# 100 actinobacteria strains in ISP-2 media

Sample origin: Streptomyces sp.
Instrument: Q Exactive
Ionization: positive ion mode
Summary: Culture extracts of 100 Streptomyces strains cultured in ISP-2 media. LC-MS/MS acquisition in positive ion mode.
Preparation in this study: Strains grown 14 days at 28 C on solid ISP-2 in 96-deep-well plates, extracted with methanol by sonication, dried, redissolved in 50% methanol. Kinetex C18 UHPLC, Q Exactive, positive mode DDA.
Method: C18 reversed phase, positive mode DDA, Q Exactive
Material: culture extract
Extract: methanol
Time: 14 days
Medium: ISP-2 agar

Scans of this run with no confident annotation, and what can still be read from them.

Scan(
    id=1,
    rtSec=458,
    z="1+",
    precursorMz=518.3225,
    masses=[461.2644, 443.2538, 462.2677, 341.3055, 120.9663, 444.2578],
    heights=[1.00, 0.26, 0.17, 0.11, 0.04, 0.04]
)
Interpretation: Likely formula C24H50NO7P ([M+Na]+, ion C24H50NNaO7P+). Likely class: Glycerophospholipids.
Annotated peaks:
  341.3055: C21H41O3+ loss of C3H9NNaO4P
  443.2538: C21H41NaO6P+ loss of C3H9NO
  461.2644: C21H43NaO7P+ loss of C3H7N
Possible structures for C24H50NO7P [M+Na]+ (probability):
  CCCCCCCCCCCCCCCCCC(=O)OCC(O)COP(=O)(O)OCCNC 0.30
  something else 0.70

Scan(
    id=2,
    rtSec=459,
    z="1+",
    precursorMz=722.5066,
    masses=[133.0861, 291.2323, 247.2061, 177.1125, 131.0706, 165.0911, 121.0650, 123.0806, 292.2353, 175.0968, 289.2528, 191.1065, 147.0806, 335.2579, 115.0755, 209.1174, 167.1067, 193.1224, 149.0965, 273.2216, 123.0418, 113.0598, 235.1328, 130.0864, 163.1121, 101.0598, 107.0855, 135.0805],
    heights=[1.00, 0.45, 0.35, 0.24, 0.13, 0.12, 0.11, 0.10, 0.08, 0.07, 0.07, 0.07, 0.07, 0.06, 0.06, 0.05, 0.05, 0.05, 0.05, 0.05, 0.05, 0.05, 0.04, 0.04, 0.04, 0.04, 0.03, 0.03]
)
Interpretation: [M+NH4]+ of C37H68O12; a weak lead is CCCCCCCCCc1ccc(OCCOCCOCCOCCOCCOCCOCCOCCOCCOCCOCCO)cc1 or something close to it. Likely class: Phenol ethers.
Annotated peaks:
  113.0598: C6H9O2+
  115.0755: C6H11O2+
  121.0650: C8H9O+
  131.0706: C6H11O3+
  133.0861: C6H13O3+
  147.0806: C10H11O+
  149.0965: C10H13O+
  163.1121: C11H15O+
  165.0911: C10H13O2+
  167.1067: C10H15O2+
  175.0968: C8H15O4+
  177.1125: C8H17O4+
  191.1065: C12H15O2+
  193.1224: C12H17O2+
  209.1174: C12H17O3+
  235.1328: C14H19O3+
  247.2061: C17H27O+
  273.2216: C19H29O+
  289.2528: C20H33O+
  291.2323: C19H31O2+
  335.2579: C21H35O3+
Possible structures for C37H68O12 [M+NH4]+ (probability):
  CCCCCCCCCc1ccc(OCCOCCOCCOCCOCCOCCOCCOCCOCCOCCOCCO)cc1 0.39
  CCCCCCC(C)(C)c1ccc(OCCOCCOCCOCCOCCOCCOCCOCCOCCOCCOCCO)cc1 0.05
  CCC(C)CCC(CC)c1ccc(OCCOCCOCCOCCOCCOCCOCCOCCOCCOCCOCCO)cc1 0.05
  CCCCCC(C)(CC)c1ccc(OCCOCCOCCOCCOCCOCCOCCOCCOCCOCCOCCO)cc1 0.04
  something else 0.47

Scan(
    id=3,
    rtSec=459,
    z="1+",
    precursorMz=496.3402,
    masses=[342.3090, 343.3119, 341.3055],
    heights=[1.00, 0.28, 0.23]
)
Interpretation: Best ion formula, uncertain: C24H51NO7P+.

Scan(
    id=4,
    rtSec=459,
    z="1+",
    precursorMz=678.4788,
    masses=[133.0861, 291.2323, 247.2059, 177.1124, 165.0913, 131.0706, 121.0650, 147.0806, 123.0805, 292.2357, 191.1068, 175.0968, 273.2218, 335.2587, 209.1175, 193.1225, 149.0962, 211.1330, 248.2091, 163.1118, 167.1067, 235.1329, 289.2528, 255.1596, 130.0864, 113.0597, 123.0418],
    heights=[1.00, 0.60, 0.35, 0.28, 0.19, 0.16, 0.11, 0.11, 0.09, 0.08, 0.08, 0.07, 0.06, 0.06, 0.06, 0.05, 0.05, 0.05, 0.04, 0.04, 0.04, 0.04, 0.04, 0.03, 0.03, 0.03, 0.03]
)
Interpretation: [M+NH4]+ of C35H64O11; a weak lead is CCCCCCCCCc1ccc(OCCOCCOCCOCCOCCOCCOCCOCCOCCOCCO)cc1 or something close to it. Likely class: Phenol ethers.
Annotated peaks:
  121.0650: C8H9O+
  131.0706: C6H11O3+
  133.0861: C6H13O3+
  147.0806: C10H11O+
  149.0962: C10H13O+
  163.1118: C11H15O+
  165.0913: C10H13O2+
  175.0968: C8H15O4+
  177.1124: C8H17O4+
  191.1068: C12H15O2+
  193.1225: C12H17O2+
  209.1175: C12H17O3+
  211.1330: C12H19O3+
  247.2059: C17H27O+
  273.2218: C19H29O+
  291.2323: C19H31O2+
  335.2587: C21H35O3+
Possible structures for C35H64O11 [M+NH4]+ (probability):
  CCCCCCCCCc1ccc(OCCOCCOCCOCCOCCOCCOCCOCCOCCOCCO)cc1 0.34
  CC(C)CC(C)CC(C)c1ccc(OCCOCCOCCOCCOCCOCCOCCOCCOCCOCCO)cc1 0.06
  CCC(C)CCC(CC)c1ccc(OCCOCCOCCOCCOCCOCCOCCOCCOCCOCCO)cc1 0.06
  CCCCCCC(C)(C)c1ccc(OCCOCCOCCOCCOCCOCCOCCOCCOCCOCCO)cc1 0.04
  CC(C)CCCCCCc1ccc(OCCOCCOCCOCCOCCOCCOCCOCCOCCOCCO)cc1 0.03
  something else 0.47

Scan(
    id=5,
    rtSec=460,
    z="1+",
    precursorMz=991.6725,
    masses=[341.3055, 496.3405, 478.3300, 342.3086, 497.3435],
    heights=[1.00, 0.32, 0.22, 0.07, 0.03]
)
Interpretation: Likely the lipid PE O-19:0 (C24H50NO7P, [2M+H]+). Another ion of the same compound would help confirm this.
Annotated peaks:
  341.3055: C21H41O3+

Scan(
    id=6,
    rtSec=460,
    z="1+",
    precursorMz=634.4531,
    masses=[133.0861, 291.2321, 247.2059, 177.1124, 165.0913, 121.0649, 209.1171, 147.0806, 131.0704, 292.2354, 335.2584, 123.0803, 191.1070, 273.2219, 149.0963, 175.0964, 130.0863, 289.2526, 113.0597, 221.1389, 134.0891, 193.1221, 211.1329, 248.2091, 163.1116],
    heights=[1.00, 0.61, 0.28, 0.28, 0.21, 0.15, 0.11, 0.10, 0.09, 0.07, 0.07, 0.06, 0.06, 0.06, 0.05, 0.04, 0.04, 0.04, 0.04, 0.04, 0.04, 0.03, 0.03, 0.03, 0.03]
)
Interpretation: [M+NH4]+ of C33H60O10; best candidate, uncertain: Nonoxynol-9, CCCCCCCCCc1ccc(OCCOCCOCCOCCOCCOCCOCCOCCOCCO)cc1. Likely class: Phenol ethers.
Annotated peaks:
  113.0597: C6H9O2+
  121.0649: C8H9O+
  131.0704: C6H11O3+
  133.0861: C6H13O3+
  147.0806: C10H11O+
  149.0963: C10H13O+
  165.0913: C10H13O2+
  175.0964: C8H15O4+
  177.1124: C8H17O4+
  191.1070: C12H15O2+
  209.1171: C12H17O3+
  247.2059: C17H27O+
  273.2219: C19H29O+
  289.2526: C20H33O+
  291.2321: C19H31O2+
  335.2584: C21H35O3+
Possible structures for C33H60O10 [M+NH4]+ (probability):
  Nonoxynol-9, CCCCCCCCCc1ccc(OCCOCCOCCOCCOCCOCCOCCOCCOCCO)cc1 0.65
  CCC(C)CC(C)(CC)c1ccc(OCCOCCOCCOCCOCCOCCOCCOCCOCCO)cc1 0.06
  CCC(C)CCC(CC)c1ccc(OCCOCCOCCOCCOCCOCCOCCOCCOCCO)cc1 0.05
  CCCCCCC(C)(C)c1ccc(OCCOCCOCCOCCOCCOCCOCCOCCOCCO)cc1 0.04
  something else 0.20

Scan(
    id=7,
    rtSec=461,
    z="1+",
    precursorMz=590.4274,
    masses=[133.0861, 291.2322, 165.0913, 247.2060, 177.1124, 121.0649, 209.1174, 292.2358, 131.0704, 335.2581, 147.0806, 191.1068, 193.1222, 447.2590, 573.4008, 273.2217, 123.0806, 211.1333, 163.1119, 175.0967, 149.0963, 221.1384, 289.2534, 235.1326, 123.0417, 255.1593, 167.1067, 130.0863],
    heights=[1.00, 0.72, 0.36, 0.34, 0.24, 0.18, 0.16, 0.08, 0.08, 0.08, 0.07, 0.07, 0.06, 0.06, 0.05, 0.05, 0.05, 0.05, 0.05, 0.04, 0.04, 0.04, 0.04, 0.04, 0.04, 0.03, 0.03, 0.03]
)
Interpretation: [M+NH4]+ of C31H56O9; a weak lead is CCCCCCCCCc1ccc(OCCOCCOCCOCCOCCOCCOCCOCCO)cc1 or something close to it.
Annotated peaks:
  121.0649: C8H9O+
  131.0704: C6H11O3+
  147.0806: C10H11O+
  149.0963: C10H13O+
  163.1119: C11H15O+
  165.0913: C10H13O2+
  175.0967: C8H15O4+
  191.1068: C12H15O2+
  193.1222: C12H17O2+
  209.1174: C12H17O3+
  211.1333: C12H19O3+
  235.1326: C14H19O3+
  247.2060: C17H27O+
  273.2217: C19H29O+
  289.2534: C20H33O+
  291.2322: C19H31O2+
  447.2590: C22H39O9+ loss of C9H21N
  573.4008: C31H57O9+ loss of NH3
Possible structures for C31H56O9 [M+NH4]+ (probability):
  CCCCCCCCCc1ccc(OCCOCCOCCOCCOCCOCCOCCOCCO)cc1 0.32
  CCCCCCC(C)(C)c1ccc(OCCOCCOCCOCCOCCOCCOCCOCCO)cc1 0.06
  CCC(C)CCC(CC)c1ccc(OCCOCCOCCOCCOCCOCCOCCOCCO)cc1 0.04
  CCCCC(CCCC)c1ccc(OCCOCCOCCOCCOCCOCCOCCOCCO)cc1 0.04
  CCCCCC(C)(CC)c1ccc(OCCOCCOCCOCCOCCOCCOCCOCCO)cc1 0.03
  something else 0.51

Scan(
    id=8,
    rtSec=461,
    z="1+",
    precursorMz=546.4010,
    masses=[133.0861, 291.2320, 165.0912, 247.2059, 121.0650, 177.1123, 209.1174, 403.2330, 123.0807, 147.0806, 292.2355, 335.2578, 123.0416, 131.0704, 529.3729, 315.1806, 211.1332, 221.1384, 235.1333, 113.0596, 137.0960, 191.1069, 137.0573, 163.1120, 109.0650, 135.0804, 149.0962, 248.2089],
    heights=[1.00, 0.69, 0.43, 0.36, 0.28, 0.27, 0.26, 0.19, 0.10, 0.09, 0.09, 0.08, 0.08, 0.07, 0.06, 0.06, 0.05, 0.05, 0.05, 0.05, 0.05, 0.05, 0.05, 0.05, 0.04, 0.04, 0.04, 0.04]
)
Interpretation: [M+NH4]+ of C29H52O8; a weak lead is CCCCCCCCCc1ccc(OCCOCCOCCOCCOCCOCCOCCO)cc1 or something close to it.
Annotated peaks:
  109.0650: C7H9O+
  113.0596: C6H9O2+
  121.0650: C8H9O+
  131.0704: C6H11O3+
  137.0960: C9H13O+
  147.0806: C10H11O+
  163.1120: C11H15O+
  165.0912: C10H13O2+
  191.1069: C12H15O2+
  209.1174: C12H17O3+
  211.1332: C12H19O3+
  235.1333: C14H19O3+
  247.2059: C17H27O+
  291.2320: C19H31O2+
  315.1806: C16H27O6+
  403.2330: C20H35O8+ loss of C9H21N
  529.3729: C29H53O8+ loss of NH3
Possible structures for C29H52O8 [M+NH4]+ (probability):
  CCCCCCCCCc1ccc(OCCOCCOCCOCCOCCOCCOCCO)cc1 0.21
  CCCCCCC(C)(C)c1ccc(OCCOCCOCCOCCOCCOCCOCCO)cc1 0.17
  something else 0.62

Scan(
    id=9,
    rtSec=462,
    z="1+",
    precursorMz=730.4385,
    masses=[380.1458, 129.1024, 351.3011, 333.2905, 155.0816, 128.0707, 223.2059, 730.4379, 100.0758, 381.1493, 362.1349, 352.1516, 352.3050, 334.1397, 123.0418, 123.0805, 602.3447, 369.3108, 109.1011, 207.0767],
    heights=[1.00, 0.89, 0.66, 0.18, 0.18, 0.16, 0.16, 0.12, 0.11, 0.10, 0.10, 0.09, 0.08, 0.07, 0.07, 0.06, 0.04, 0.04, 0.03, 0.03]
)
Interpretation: Likely formula C38H59N5O9 ([M+H]+, ion C38H60N5O9+).
Annotated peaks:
  100.0758: C5H10NO+
  128.0707: C6H10NO2+
  129.1024: C6H13N2O+
  155.0816: C7H11N2O2+
  223.2059: C15H27O+
  333.2905: C21H37N2O+
  334.1397: C16H20N3O5+
  351.3011: C21H39N2O2+
  362.1349: C17H20N3O6+
  380.1458: C17H22N3O7+
  730.4379: C38H60N5O9+ precursor

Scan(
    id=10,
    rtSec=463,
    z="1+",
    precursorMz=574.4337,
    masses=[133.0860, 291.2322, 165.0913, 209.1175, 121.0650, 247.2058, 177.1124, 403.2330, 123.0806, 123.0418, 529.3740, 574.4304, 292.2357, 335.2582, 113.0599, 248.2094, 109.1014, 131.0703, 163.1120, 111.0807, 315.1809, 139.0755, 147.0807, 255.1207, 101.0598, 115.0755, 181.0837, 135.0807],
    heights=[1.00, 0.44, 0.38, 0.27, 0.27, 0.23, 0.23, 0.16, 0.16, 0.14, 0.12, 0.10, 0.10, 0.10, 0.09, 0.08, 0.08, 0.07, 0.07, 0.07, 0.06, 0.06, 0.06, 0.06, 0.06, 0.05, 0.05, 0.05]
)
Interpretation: Best ion formula, uncertain: C31H60NO8+. This spectrum alone may not be enough to confirm it.
Annotated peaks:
  101.0598: C5H9O2+
  109.1014: C8H13+
  111.0807: C7H11O+
  113.0599: C6H9O2+
  115.0755: C6H11O2+
  121.0650: C8H9O+
  131.0703: C6H11O3+
  135.0807: C9H11O+
  139.0755: C8H11O2+
  147.0807: C10H11O+
  163.1120: C11H15O+
  165.0913: C10H13O2+
  209.1175: C12H17O3+
  247.2058: C17H27O+
  291.2322: C19H31O2+
  315.1809: C16H27O6+
  403.2330: C20H35O8+ loss of C11H25N
  529.3740: C29H53O8+ loss of C2H7N
  574.4304: C31H60NO8+ precursor

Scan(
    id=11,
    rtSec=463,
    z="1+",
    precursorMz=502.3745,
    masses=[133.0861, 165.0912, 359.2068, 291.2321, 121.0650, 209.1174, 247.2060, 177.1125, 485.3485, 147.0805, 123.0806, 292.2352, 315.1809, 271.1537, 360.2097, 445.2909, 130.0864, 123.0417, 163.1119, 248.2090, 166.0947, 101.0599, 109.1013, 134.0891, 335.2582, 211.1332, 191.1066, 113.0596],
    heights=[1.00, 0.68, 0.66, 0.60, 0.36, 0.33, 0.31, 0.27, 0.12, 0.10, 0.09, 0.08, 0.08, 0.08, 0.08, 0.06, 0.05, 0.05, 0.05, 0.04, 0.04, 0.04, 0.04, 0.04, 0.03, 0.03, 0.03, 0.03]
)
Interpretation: [M+NH4]+ of C27H48O7; a weak lead is CCCCCCCCCc1ccc(OCCOCCOCCOCCOCCOCCO)cc1 or something close to it. Likely class: Benzene and substituted derivatives.
Annotated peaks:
  121.0650: C8H9O+
  147.0805: C10H11O+
  163.1119: C11H15O+
  165.0912: C10H13O2+
  209.1174: C12H17O3+
  247.2060: C17H27O+
  271.1537: C14H23O5+
  315.1809: C16H27O6+ loss of C11H25NO
  359.2068: C18H31O7+ loss of C9H21N
  485.3485: C27H49O7+ loss of NH3
Possible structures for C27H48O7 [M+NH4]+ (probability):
  CCCCCCCCCc1ccc(OCCOCCOCCOCCOCCOCCO)cc1 0.37
  CCCCCCC(C)(C)c1ccc(OCCOCCOCCOCCOCCOCCO)cc1 0.29
  CCC(C)CCC(CC)c1ccc(OCCOCCOCCOCCOCCOCCO)cc1 0.04
  something else 0.30

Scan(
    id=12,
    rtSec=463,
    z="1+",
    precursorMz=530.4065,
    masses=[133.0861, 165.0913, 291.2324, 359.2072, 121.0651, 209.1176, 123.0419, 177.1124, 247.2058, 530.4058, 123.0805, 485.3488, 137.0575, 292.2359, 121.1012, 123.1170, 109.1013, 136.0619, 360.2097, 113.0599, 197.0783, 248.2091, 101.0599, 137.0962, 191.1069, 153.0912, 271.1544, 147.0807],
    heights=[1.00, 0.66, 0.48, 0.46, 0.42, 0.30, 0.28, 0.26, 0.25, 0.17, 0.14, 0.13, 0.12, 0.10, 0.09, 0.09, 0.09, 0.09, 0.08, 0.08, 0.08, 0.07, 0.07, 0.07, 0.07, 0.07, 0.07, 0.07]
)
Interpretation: Losses from the precursor: C2H7N to 485.3488. Low-mass fragments fit 137.0962 C9H13O+, 133.0861 C6H13O3+, 123.1170 C9H15+, 121.1012 C9H13+, 121.0651 C8H9O+, 113.0599 C6H9O2+, 109.1013 C8H13+, 101.0599 C5H9O2+. Possible markers: 133.0861 (polyethylene glycol unit).

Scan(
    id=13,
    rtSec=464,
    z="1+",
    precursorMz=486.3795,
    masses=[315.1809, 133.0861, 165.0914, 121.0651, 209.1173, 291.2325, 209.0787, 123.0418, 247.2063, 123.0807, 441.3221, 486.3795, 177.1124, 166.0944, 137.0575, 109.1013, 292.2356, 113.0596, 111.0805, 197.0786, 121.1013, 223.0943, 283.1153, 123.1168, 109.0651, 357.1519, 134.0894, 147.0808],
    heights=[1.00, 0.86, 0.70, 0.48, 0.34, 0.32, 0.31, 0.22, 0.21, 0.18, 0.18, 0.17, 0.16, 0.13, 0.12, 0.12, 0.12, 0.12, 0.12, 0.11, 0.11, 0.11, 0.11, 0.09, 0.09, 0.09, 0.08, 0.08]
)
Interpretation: Best ion formula, uncertain: C27H52NO6+.
Annotated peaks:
  109.0651: C7H9O+
  109.1013: C8H13+
  111.0805: C7H11O+
  113.0596: C6H9O2+
  121.0651: C8H9O+
  121.1013: C9H13+
  123.1168: C9H15+
  147.0808: C10H11O+
  165.0914: C10H13O2+
  209.1173: C12H17O3+
  247.2063: C17H27O+
  315.1809: C16H27O6+ loss of C11H25N
  441.3221: C25H45O6+ loss of C2H7N
  486.3795: C27H52NO6+ precursor

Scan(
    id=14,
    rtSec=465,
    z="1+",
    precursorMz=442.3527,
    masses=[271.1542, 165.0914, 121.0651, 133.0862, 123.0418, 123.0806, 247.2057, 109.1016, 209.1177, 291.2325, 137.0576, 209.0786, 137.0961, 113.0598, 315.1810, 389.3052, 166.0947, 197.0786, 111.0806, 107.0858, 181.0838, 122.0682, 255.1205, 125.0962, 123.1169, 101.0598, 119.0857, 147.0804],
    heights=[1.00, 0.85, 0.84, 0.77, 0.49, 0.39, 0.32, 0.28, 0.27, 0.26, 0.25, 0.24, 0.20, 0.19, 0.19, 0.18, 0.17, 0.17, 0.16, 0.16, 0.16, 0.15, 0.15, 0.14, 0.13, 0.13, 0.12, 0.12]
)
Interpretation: Likely formula C25H44O5 ([M+NH4]+, ion C25H48NO5+).
Annotated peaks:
  101.0598: C5H9O2+
  107.0858: C8H11+
  109.1016: C8H13+
  111.0806: C7H11O+
  113.0598: C6H9O2+
  119.0857: C9H11+
  121.0651: C8H9O+
  123.1169: C9H15+
  125.0962: C8H13O+
  137.0961: C9H13O+
  147.0804: C10H11O+
  165.0914: C10H13O2+
  209.1177: C12H17O3+
  271.1542: C14H23O5+ loss of C11H25N
  389.3052: C25H41O3+ loss of 2 H2O + NH3

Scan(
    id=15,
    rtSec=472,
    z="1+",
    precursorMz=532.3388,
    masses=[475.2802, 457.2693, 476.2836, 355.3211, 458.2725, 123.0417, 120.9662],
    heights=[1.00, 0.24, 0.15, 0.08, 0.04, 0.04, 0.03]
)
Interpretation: Best ion formula, uncertain: C25H52NNaO7P+. Another ion of the same compound would help confirm this.
Annotated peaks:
  355.3211: C22H43O3+ loss of C3H9NNaO4P
  457.2693: C22H43NaO6P+ loss of C3H9NO
  475.2802: C22H45NaO7P+ loss of C3H7N

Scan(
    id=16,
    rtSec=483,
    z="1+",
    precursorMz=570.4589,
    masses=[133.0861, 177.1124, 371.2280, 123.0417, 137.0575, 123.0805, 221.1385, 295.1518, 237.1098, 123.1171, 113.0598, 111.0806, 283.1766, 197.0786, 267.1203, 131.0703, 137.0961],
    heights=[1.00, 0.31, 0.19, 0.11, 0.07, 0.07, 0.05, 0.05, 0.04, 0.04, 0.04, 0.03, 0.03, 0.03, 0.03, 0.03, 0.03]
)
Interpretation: Likely formula C29H60O9 ([M+NH4]+, ion C29H64NO9+). Likely class: Organooxygen compounds.
Annotated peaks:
  123.1171: C9H15+
  133.0861: C6H13O3+
  177.1124: C8H17O4+
  221.1385: C10H21O5+
  371.2280: C16H35O9+ loss of C13H29N
Possible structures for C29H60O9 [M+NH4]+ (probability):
  CCCCCCCCCCCC(C)OCCOCCOCCOCCOCCOCCOCCOCCO 0.27
  CCCCCCCCCCCCCOCCOCCOCCOCCOCCOCCOCCOCCO 0.18
  something else 0.55

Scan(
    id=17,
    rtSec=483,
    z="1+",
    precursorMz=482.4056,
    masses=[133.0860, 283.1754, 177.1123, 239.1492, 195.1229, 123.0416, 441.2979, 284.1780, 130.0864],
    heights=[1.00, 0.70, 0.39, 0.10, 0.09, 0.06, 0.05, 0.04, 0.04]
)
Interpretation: Likely formula C25H52O7 ([M+NH4]+, ion C25H56NO7+). Likely class: Organooxygen compounds.
Annotated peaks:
  195.1229: C8H19O5+
  239.1492: C10H23O6+
  283.1754: C12H27O7+ loss of C13H29N
Possible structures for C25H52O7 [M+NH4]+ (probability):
  CCCCCCCCCCCCCOCCOCCOCCOCCOCCOCCO 0.24
  CCCCCCCCCCCC(C)OCCOCCOCCOCCOCCOCCO (in silico) 0.08
  something else 0.68

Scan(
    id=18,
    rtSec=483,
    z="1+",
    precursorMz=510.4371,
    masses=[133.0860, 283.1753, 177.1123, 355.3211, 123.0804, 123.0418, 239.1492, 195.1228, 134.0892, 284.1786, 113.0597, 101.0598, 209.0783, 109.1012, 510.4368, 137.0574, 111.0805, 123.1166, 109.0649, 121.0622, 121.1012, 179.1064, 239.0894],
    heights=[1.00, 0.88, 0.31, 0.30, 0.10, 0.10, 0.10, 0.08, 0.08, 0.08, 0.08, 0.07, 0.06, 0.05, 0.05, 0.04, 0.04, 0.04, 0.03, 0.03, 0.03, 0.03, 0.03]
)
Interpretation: Likely formula C27H56O7 ([M+NH4]+, ion C27H60NO7+).
Annotated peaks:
  101.0598: C5H9O2+
  109.1012: C8H13+
  111.0805: C7H11O+
  113.0597: C6H9O2+
  195.1228: C8H19O5+
  239.1492: C10H23O6+
  283.1753: C12H27O7+
  510.4368: C27H60NO7+ precursor
Possible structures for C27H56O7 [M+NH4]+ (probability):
  CCCCCCCCCCCCCCCOCCOCCOCCOCCOCCOCCO 0.33
  CCCCCCCCCCCCCC(C)OCCOCCOCCOCCOCCOCCO (in silico) 0.06
  something else 0.61

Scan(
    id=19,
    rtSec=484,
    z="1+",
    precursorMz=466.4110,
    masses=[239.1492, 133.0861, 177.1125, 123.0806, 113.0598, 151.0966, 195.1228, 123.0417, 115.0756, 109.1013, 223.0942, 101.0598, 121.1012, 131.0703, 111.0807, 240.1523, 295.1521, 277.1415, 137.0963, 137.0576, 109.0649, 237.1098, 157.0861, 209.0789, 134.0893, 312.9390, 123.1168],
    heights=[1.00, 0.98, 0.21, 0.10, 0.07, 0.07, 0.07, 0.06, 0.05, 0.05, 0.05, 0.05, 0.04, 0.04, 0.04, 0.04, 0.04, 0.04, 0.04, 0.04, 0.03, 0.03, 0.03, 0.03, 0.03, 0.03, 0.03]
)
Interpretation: Best ion formula, uncertain: C25H56NO6+.
Annotated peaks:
  101.0598: C5H9O2+
  109.1013: C8H13+
  111.0807: C7H11O+
  113.0598: C6H9O2+
  115.0756: C6H11O2+
  121.1012: C9H13+
  131.0703: C6H11O3+
  151.0966: C6H15O4+
  195.1228: C8H19O5+
  239.1492: C10H23O6+
Possible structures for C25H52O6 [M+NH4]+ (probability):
  CCCCCCCCCCCCCCCOCCOCCOCCOCCOCCO 0.22
  CCCCCCCCCCCCCC(C)OCCOCCOCCOCCOCCO (in silico) 0.03
  something else 0.75
